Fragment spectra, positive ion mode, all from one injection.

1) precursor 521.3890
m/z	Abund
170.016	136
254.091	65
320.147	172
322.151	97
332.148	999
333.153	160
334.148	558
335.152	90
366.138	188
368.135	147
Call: Ion formula probably C31H53O6+. A better scan would help confirm this. Some main peaks are unassigned, so the spectrum may be mixed. RT = 892 s

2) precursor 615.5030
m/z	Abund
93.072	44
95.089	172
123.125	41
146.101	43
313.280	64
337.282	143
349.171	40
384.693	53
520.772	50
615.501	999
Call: Ion formula probably C39H67O5+. RT = 945 s

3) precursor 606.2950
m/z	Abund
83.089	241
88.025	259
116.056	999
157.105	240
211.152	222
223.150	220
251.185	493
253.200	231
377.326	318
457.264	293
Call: No formula scored well. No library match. RT = 934 s

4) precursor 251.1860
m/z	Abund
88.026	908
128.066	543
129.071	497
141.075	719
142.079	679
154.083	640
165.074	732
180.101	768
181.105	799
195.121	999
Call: No formula scored well. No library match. RT = 930 s

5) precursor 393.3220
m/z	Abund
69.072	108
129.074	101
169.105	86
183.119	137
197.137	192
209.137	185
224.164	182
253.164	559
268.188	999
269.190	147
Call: Tentative formulas, best first: C25H45OS+ (score 0.27, explains 54%). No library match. RT = 886 s

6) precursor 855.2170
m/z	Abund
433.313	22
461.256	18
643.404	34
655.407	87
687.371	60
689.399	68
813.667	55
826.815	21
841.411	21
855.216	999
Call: Ion formula probably C42H40NaO18+. RT = 925 s

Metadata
Organism or sample type: Bacillus velezensis and Gaeumannomyces graminis
Instrument: Xevo G2 Q-Tof
Preparation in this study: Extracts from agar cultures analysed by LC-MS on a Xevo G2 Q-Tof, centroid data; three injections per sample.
Treatment: co-culture with G. graminis
Setting: co-culture zone, pathogen side
Title: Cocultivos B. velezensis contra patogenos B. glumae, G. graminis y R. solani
Tags: coculture
